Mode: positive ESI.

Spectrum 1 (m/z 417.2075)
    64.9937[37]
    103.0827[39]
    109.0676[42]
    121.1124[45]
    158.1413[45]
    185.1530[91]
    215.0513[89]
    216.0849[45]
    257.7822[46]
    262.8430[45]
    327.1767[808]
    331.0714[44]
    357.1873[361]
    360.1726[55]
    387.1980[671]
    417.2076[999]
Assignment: Losses from the precursor: CH2O to 387.1980, C2H4O2 to 357.1873. RT 621 s.

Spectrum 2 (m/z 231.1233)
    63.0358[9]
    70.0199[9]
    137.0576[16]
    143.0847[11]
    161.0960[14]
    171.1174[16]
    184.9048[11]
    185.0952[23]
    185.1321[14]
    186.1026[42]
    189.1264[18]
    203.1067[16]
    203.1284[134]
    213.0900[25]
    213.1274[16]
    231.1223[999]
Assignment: Candidate ion formulas, none certain: C12H15N4O+, score 0.54. The first would be C12H14N4O as [M+H]+. If C12H15N4O+: fragments: 203.1284 C11H15N4+, 186.1026 C11H12N3+. Losses from the precursor: CO to 203.1284, CH3NO to 186.1026. RT 625 s.

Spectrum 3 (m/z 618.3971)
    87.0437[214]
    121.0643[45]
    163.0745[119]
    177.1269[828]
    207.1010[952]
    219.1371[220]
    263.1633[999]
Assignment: [M+NH4]+ of C35H52O8; a weak lead is Cc1cc(CCC(=O)OCCOCCCOCCOC(=O)CCc2cc(C)c(O)c(C(C)(C)C)c2)cc(C(C)(C)C)c1O or something close to it. (p = 0.52). RT 651 s.
Annotated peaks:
87.0437: C4H7O2+
121.0643: C8H9O+
163.0745: C10H11O2+
177.1269: C12H17O+
207.1010: C12H15O3+
219.1371: C14H19O2+
263.1633: C16H23O3+
Structure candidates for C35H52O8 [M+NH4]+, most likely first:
Cc1cc(CCC(=O)OCCOCCCOCCOC(=O)CCc2cc(C)c(O)c(C(C)(C)C)c2)cc(C(C)(C)C)c1O, p=0.23
CCC(C)(C)c1cc(CCC(=O)OCCOCCOCCOC(=O)CCc2cc(C)c(O)c(C(C)(C)C)c2)cc(C)c1O (in silico), p=0.07
Cc1cc(CCC(=O)OCCOCC(C)OCCOC(=O)CCc2cc(C)c(O)c(C(C)(C)C)c2)cc(C(C)(C)C)c1O, p=0.04
something else, p=0.66

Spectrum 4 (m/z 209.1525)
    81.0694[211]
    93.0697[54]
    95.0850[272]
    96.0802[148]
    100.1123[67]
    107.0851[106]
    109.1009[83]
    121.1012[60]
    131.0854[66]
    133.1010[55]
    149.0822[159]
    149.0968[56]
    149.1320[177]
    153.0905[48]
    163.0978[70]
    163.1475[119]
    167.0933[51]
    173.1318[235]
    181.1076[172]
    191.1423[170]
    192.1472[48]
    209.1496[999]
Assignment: Losses from the precursor: H2O to 191.1423, 2 H2O to 173.1318, CH2O2 to 163.1475, C2H4O2 to 149.1320. Fragments with one fitting formula: 163.1475 C12H19+, 149.1320 C11H17+, 133.1010 C10H13+, 121.1012 C9H13+, 109.1009 C8H13+, 107.0851 C8H11+, 100.1123 C6H14N+, 95.0850 C7H11+, 93.0697 C7H9+, 81.0694 C6H9+. RT 696 s.

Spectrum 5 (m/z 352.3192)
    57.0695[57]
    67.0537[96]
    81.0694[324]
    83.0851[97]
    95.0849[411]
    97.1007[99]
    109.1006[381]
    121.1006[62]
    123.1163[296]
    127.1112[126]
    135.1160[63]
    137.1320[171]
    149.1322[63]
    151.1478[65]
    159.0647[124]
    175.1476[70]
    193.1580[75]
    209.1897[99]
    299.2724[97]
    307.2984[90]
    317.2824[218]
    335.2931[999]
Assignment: Ion C22H42NO2+, likely [M+NH4]+ of C22H38O2; structure open. Class: Fatty Acyls. (p = 0.89). RT 676 s.
Annotated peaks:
57.0695: C4H9+
67.0537: C5H7+
81.0694: C6H9+
83.0851: C6H11+
95.0849: C7H11+
97.1007: C7H13+
109.1006: C8H13+
121.1006: C9H13+
123.1163: C9H15+
127.1112: C8H15O+
135.1160: C10H15+
137.1320: C10H17+
149.1322: C11H17+
151.1478: C11H19+
175.1476: C13H19+
193.1580: C13H21O+
209.1897: C14H25O+
299.2724: C22H35+ (loss of 2 H2O + NH3)
307.2984: C21H39O+ (loss of CH3NO)
317.2824: C22H37O+ (loss of H2O + NH3)
335.2931: C22H39O2+ (loss of NH3)

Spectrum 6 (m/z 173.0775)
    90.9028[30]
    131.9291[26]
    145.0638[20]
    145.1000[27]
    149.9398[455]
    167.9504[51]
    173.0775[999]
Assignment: Tentative composition C6H14NaO4+. RT 641 s.

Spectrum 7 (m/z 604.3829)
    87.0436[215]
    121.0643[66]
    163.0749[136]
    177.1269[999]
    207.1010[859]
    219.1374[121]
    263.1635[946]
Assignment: [M+NH4]+ of C34H50O8, probably Cc1cc(CCC(=O)OCCOCCOCCOC(=O)CCc2cc(C)c(O)c(C(C)(C)C)c2)cc(C(C)(C)C)c1O. Class: Benzene and substituted derivatives. (p = 0.85). RT 649 s.
Annotated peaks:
87.0436: C4H7O2+
121.0643: C8H9O+
163.0749: C10H11O2+
177.1269: C12H17O+ (*Cc1cc(C)c(O)c(C(C)(C)C)c1)
207.1010: C12H15O3+
219.1374: C14H19O2+ (*C(=O)CCc1cc(C)c(O)c(C(C)(C)C)c1)
263.1635: C16H23O3+ (*CCOC(=O)CCc1cc(C)c(O)c(C(C)(C)C)c1)
Structure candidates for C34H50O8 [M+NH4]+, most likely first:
Cc1cc(CCC(=O)OCCOCCOCCOC(=O)CCc2cc(C)c(O)c(C(C)(C)C)c2)cc(C(C)(C)C)c1O, p=0.85
something else, p=0.15

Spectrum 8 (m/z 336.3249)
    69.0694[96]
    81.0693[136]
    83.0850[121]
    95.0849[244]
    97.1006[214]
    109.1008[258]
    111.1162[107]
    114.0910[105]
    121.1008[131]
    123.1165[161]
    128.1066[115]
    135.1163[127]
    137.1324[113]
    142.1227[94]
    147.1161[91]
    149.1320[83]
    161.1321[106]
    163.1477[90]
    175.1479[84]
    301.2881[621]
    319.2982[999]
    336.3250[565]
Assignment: A weak lead: FA 22:2 amide, C22H41NO, [M+H]+. (p = 0.62). RT 656 s.
Annotated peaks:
69.0694: C5H9+
81.0693: C6H9+
83.0850: C6H11+
95.0849: C7H11+
97.1006: C7H13+
109.1008: C8H13+
111.1162: C8H15+
114.0910: C6H12NO+
121.1008: C9H13+
123.1165: C9H15+
128.1066: C7H14NO+
135.1163: C10H15+
137.1324: C10H17+
142.1227: C8H16NO+
147.1161: C11H15+
149.1320: C11H17+
161.1321: C12H17+
163.1477: C12H19+
175.1479: C13H19+
301.2881: C22H37+ (loss of H2O + NH3)
319.2982: C22H39O+ (loss of NH3)
336.3250: C22H42NO+ precursor

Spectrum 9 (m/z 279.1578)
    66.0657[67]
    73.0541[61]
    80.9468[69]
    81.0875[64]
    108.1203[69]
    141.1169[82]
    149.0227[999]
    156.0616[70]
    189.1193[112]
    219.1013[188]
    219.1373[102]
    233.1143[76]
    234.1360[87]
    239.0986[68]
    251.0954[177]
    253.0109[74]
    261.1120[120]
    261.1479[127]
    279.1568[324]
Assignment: Ion C16H23O4+, likely [M+H]+ of C16H22O4; structure open. Class: Benzene and substituted derivatives. (p = 0.83). RT 614 s.
Annotated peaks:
149.0227: C8H5O3+
219.1013: C13H15O3+ (loss of C3H8O)
219.1373: C14H19O2+ (loss of C2H4O2)
261.1479: C16H21O3+ (loss of H2O)
279.1568: C16H23O4+ precursor

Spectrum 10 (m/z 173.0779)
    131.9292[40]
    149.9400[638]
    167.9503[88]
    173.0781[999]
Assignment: Tentative composition C6H14NaO4+. RT 581 s.

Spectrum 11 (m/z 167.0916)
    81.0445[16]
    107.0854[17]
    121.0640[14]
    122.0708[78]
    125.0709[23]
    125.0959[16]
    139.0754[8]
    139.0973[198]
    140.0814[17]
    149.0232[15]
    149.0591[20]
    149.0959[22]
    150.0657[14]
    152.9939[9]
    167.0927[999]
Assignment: [M+H]+ of C7H10N4O; best candidate, uncertain: 4-amino-5-formamidomethyl-2-methylpyrimidine, Cc1ncc(CNC=O)c(N)n1. Class: Diazines. (p = 0.62). RT 673 s.
Annotated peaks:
81.0445: C4H5N2+ (loss of C3H6N2O)
122.0708: C6H8N3+ (loss of CH3NO)
125.0709: C6H9N2O+ (loss of CH2N2)
139.0973: C6H11N4+ (loss of CO)
140.0814: C6H10N3O+ (loss of HCN)
150.0657: C7H8N3O+ (loss of NH3)
167.0927: C7H11N4O+ precursor
Structure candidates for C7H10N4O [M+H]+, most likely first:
4-amino-5-formamidomethyl-2-methylpyrimidine, Cc1ncc(CNC=O)c(N)n1, p=0.62
something else, p=0.38

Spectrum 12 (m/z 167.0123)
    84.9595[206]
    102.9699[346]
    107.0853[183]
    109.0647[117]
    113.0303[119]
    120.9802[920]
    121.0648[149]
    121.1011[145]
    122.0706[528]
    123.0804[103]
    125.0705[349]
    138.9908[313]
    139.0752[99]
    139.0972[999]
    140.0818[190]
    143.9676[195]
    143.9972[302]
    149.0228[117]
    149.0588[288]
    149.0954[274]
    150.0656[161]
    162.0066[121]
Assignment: No annotation. RT 584 s.

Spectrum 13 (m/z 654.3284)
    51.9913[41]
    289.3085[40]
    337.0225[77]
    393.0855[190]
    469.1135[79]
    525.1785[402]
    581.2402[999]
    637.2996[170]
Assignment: [M+NH4]+ of C33H50O8P2; best candidate, uncertain: CC(C)(C)c1ccc(OP2(=O)OCC3(CO2)COP(=O)(Oc2ccc(C(C)(C)C)cc2C(C)(C)C)OC3)c(C(C)(C)C)c1. (p = 0.63). RT 684 s.
Annotated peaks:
337.0225: C11H15O8P2+
393.0855: C15H23O8P2+
469.1135: C21H27O8P2+
525.1785: C25H35O8P2+
581.2402: C29H43O8P2+ (loss of C4H11N)
637.2996: C33H51O8P2+ (loss of NH3)
Structure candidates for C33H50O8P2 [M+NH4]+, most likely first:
CC(C)(C)c1ccc(OP2(=O)OCC3(CO2)COP(=O)(Oc2ccc(C(C)(C)C)cc2C(C)(C)C)OC3)c(C(C)(C)C)c1, p=0.63
something else, p=0.37

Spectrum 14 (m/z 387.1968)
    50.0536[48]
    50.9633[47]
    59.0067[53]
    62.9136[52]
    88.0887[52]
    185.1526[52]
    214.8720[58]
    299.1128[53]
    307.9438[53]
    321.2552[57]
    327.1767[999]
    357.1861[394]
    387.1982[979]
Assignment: Candidate ion formulas, none certain: C23H31O3S+, score 0.20. Losses from the precursor: CH2O to 357.1861, C2H4O2 to 327.1767. RT 620 s.

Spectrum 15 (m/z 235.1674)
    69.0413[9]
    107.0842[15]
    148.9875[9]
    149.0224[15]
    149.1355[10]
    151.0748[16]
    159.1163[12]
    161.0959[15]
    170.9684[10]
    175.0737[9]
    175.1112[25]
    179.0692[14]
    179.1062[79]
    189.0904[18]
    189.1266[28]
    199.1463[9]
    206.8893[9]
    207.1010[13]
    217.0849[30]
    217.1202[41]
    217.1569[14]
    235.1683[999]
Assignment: Ion C15H23O2+, likely [M+H]+ of C15H22O2; structure open. RT 607 s.

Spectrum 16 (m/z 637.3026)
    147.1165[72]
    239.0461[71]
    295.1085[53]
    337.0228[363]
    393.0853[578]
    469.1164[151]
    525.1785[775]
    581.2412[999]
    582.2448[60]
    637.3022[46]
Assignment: Tentative composition C33H51O8P2+. (p = 0.58). RT 685 s.
Annotated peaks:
147.1165: C11H15+
239.0461: C11H12O4P+
295.1085: C15H20O4P+
393.0853: C15H23O8P2+
469.1164: C21H27O8P2+
525.1785: C25H35O8P2+
581.2412: C29H43O8P2+ (loss of C4H8)
637.3022: C33H51O8P2+ precursor

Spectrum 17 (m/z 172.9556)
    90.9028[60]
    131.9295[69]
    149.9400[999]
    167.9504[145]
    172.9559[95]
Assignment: Reads as inorganic or metal-containing ion. (p = 0.80). RT 591 s.

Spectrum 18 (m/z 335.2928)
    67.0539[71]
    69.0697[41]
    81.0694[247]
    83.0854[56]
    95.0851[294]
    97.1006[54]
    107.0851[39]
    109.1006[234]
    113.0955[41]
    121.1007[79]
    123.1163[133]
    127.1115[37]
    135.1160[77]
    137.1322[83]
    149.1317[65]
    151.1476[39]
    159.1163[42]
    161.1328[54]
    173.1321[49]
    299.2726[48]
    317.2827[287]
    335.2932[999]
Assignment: Ion C22H39O2+, likely [M+H]+ of C22H38O2; structure open. (p = 0.74). RT 671 s.
Annotated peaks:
67.0539: C5H7+
69.0697: C5H9+
81.0694: C6H9+
83.0854: C6H11+
95.0851: C7H11+
97.1006: C7H13+
107.0851: C8H11+
109.1006: C8H13+
113.0955: C7H13O+
121.1007: C9H13+
123.1163: C9H15+
127.1115: C8H15O+
135.1160: C10H15+
137.1322: C10H17+
149.1317: C11H17+
151.1476: C11H19+
159.1163: C12H15+
161.1328: C12H17+
173.1321: C13H17+
299.2726: C22H35+ (loss of 2 H2O)
317.2827: C22H37O+ (loss of H2O)
335.2932: C22H39O2+ precursor

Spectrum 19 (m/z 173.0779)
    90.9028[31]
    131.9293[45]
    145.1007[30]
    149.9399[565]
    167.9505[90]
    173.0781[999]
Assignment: Tentative composition C6H14NaO4+. RT 619 s.

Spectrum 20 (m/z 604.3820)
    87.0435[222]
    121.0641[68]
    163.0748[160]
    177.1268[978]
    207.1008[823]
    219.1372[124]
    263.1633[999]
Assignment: [M+NH4]+ of C34H50O8, probably Cc1cc(CCC(=O)OCCOCCOCCOC(=O)CCc2cc(C)c(O)c(C(C)(C)C)c2)cc(C(C)(C)C)c1O. Class: Benzene and substituted derivatives. (p = 0.85). RT 689 s.
Annotated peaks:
87.0435: C4H7O2+
121.0641: C8H9O+
163.0748: C10H11O2+
177.1268: C12H17O+ (*Cc1cc(C)c(O)c(C(C)(C)C)c1)
207.1008: C12H15O3+
219.1372: C14H19O2+ (*C(=O)CCc1cc(C)c(O)c(C(C)(C)C)c1)
263.1633: C16H23O3+ (*CCOC(=O)CCc1cc(C)c(O)c(C(C)(C)C)c1)
Structure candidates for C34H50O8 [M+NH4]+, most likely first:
Cc1cc(CCC(=O)OCCOCCOCCOC(=O)CCc2cc(C)c(O)c(C(C)(C)C)c2)cc(C(C)(C)C)c1O, p=0.85
something else, p=0.15

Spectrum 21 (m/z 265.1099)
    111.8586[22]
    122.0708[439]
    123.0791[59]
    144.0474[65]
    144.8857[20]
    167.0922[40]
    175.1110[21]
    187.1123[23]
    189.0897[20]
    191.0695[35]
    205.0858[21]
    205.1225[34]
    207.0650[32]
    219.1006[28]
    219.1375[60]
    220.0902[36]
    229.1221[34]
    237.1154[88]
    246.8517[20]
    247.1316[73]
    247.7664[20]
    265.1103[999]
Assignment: Tentative composition C12H17N4OS+. (p = 0.79). RT 634 s.
Annotated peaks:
122.0708: C6H8N3+
123.0791: C8H11O+
144.0474: C6H10NOS+
167.0922: C7H11N4O+ (loss of C5H6S)
220.0902: C11H14N3S+ (loss of CH3NO)
237.1154: C11H17N4S+ (loss of CO)
265.1103: C12H17N4OS+ precursor

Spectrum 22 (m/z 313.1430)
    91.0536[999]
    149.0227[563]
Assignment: [M+H]+ of C19H20O4; a weak lead is Benzyl butyl phthalate, CCCCOC(=O)c1ccccc1C(=O)OCc1ccccc1 or something close to it. Class: Benzene and substituted derivatives. (p = 0.54). RT 631 s.
Annotated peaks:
91.0536: C7H7+
149.0227: C8H5O3+
Structure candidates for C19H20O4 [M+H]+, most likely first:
Benzyl butyl phthalate, CCCCOC(=O)c1ccccc1C(=O)OCc1ccccc1, p=0.54
1-O-benzyl 2-O-(2-methylpropyl) benzene-1,2-dicarboxylate, CC(C)COC(=O)c1ccccc1C(=O)OCc1ccccc1, p=0.03
something else, p=0.43

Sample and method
Acquired on: LTQ Orbitrap Elite
Study design: Bulk seawater dissolved organic matter from a diatom bloom time series (SeaScape2019 Bloom 1+2) was profiled by non-targeted metabolomics. Samples were collected on successive days, with blanks and QC runs.
Run type: blank
Study: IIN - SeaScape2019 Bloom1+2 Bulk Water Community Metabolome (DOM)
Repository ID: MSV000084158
